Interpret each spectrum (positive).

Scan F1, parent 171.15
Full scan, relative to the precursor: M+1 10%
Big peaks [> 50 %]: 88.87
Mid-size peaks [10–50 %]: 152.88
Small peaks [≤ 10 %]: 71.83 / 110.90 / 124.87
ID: Best ion formula, uncertain: C9H19N2O+. The call may need more than this one scan. RT 11.7 min. CE 35.

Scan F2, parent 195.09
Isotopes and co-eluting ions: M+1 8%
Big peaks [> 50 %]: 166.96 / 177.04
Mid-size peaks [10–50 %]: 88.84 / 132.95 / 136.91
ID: Best ion formula, uncertain: C8H11N4O2+. The call may need more than this one scan. RT 11.7 min. CE 35.

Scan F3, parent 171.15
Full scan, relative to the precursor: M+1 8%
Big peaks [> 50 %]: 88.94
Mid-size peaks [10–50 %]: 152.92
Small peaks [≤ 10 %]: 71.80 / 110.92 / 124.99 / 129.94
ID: Best ion formula, uncertain: C9H19N2O+. The call may need more than this one scan. RT 11.7 min. CE 35.

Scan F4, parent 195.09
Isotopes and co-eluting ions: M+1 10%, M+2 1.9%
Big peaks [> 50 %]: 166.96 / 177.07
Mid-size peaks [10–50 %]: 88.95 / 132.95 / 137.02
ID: Best ion formula, uncertain: C8H11N4O2+. The call may need more than this one scan. RT 11.7 min. CE 35.

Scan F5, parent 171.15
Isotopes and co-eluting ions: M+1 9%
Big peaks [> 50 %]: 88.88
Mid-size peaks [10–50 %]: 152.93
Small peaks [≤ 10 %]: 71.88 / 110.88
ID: Best ion formula, uncertain: C9H19N2O+. The call may need more than this one scan. RT 11.7 min. CE 35.

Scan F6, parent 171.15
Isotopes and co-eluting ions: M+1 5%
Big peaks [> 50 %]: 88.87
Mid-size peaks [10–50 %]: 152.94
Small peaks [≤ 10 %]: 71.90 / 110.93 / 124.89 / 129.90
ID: Best ion formula, uncertain: C9H19N2O+. The call may need more than this one scan. RT 11.8 min. CE 35.

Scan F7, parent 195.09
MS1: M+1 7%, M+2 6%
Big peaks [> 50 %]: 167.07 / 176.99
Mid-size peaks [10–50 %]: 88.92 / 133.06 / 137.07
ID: Best ion formula, uncertain: C8H11N4O2+. The call may need more than this one scan. RT 11.8 min. CE 35.

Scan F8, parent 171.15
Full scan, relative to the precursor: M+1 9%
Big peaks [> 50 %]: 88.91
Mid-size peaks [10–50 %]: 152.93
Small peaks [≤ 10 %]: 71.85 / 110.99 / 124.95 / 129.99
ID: Best ion formula, uncertain: C9H19N2O+. The call may need more than this one scan. RT 11.8 min. CE 35.

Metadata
Organism listed for the study: Solanum lycopersicum
MS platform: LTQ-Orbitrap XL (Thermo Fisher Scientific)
Sample metadata: tissue: fruit; isolate: KTP001; dev stage: stage 1 fruit
Study: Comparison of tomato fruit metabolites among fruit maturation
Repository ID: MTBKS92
